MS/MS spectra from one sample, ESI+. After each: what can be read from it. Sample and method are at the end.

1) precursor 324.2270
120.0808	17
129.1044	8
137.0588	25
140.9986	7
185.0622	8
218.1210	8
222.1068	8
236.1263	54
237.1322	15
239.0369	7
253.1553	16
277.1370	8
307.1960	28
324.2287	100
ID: Ion formula probably C17H30N3O3+. A better scan would help confirm this. Retention time: 0.6 min.

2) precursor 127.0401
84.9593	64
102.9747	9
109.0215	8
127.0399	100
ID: Reads as inorganic or metal-containing ion. A better scan would help confirm this. Confidence 0.75. Retention time: 0.6 min.

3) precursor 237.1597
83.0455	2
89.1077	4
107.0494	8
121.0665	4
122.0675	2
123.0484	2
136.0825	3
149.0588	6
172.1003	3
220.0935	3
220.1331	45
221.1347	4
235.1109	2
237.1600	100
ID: Ion formula C13H21N2O2+; adduct and structure open. Retention time: 0.7 min.

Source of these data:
Source: Homo sapiens
Acquired on: impact
Method: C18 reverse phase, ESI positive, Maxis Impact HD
Clinical group: healthy
Material: feces
Extract: ethanol-water (9:1)
Time: day 6
Data set: Malawi Legume Study
Repository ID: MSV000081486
